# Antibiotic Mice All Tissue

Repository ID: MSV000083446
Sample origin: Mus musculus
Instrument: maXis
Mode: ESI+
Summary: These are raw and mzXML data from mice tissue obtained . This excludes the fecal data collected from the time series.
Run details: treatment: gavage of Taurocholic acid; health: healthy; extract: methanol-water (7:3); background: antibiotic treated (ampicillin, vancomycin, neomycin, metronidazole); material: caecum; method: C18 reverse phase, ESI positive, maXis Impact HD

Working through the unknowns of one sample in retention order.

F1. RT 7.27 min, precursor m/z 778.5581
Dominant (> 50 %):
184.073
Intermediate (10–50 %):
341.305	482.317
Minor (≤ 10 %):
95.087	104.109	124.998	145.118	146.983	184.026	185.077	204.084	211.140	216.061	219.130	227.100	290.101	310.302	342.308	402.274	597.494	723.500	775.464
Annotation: Ion C41H81NO10P+, likely [M+H]+ of C41H80NO10P; structure open. Likely class: Glycerophospholipids. A better scan would help confirm this.
Annotated peaks: m/z 184.073 C5H15NO4P+ | m/z 341.305 C21H41O3+

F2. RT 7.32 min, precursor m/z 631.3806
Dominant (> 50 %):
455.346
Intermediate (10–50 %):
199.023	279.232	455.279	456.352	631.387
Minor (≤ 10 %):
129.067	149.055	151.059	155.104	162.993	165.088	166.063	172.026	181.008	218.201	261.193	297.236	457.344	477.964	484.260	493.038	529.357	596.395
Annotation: Ion C34H56NaO9+, likely [M+Na]+ of C34H56O9; structure open.
Annotated peaks: m/z 151.059 C5H11O5+ | m/z 155.104 C7H16NaO2+ | m/z 165.088 C8H14NaO2+ | m/z 199.023 C8H7O6+ | m/z 279.232 C18H31O2+ | m/z 455.346 C28H48NaO3+ | m/z 631.387 C34H56NaO9+ (precursor)

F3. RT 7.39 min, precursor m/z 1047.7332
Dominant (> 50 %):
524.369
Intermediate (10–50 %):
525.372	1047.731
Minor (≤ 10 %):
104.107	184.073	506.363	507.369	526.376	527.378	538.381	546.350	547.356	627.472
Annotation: The ion is C52H109N2O14P2+. Much of the strong signal is not assigned to this ion.

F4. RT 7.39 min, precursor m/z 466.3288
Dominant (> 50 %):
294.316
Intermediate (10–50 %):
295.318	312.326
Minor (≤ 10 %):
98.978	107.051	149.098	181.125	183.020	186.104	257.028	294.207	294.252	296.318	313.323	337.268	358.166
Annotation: Probably LPE O-18:1, C23H48NO6P, as [M+H]+. A better scan would help confirm this.
Annotated peaks: m/z 183.020 C8H8O3P+ | m/z 294.316 C20H40N+ | m/z 312.326 C20H42NO+

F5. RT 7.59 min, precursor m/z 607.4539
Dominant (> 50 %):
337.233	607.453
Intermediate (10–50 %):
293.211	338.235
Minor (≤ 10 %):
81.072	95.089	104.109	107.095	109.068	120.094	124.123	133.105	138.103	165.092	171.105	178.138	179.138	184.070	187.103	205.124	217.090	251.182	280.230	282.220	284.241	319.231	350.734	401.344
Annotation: Ion formula probably C34H64NaO7+.
Annotated peaks: m/z 293.211 C18H29O3+ | m/z 337.233 C18H34NaO4+ | m/z 607.453 C34H64NaO7+ (precursor)

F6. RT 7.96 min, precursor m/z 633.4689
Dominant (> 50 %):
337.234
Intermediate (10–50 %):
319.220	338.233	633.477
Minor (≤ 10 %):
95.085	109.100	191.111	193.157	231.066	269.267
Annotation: Ion formula probably C36H66NaO7+.
Structure candidates for C36H66O7 [M+Na]+, most likely first: 0.06 CCCCCC=CCC(O)C(O)CCCCCCCC(=O)OC(CCCCCCCC(=O)O)C(O)CC=CCCCCC (in silico) | 0.03 CCCCCC=CCC(O)C(O)CCCCCCCC(=O)OC(CC=CCCCCC)C(O)CCCCCCCC(=O)O (in silico) | 0.03 CCCCCCC(O)CC=CCCCCCCC(O)C(=O)OC(CCCCCCC=CCC(O)CCCCCC)C(=O)O (in silico) | 0.88 none of these
Annotated peaks: m/z 95.085 C7H11+ | m/z 109.100 C8H13+

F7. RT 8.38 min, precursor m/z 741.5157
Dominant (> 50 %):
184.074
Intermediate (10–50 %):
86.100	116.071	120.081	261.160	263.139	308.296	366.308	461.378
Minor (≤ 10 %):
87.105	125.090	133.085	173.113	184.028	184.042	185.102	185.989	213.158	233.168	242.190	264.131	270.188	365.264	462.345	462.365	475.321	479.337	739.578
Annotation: Ion C40H74N2O8P+, likely [M+NH4]+ of C40H70NO8P; structure open. Likely class: Glycerophospholipids.
Annotated peaks: m/z 116.071 C5H10NO2+ | m/z 184.074 C5H15NO4P+ | m/z 213.158 C11H21N2O2+ | m/z 242.190 C17H24N+ | m/z 308.296 C20H38NO+

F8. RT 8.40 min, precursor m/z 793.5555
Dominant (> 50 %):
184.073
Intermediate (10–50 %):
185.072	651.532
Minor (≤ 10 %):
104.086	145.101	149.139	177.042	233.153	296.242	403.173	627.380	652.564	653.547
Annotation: Fragments with one fitting formula: 149.139 C5H17N4O+, 145.101 C11H13+.
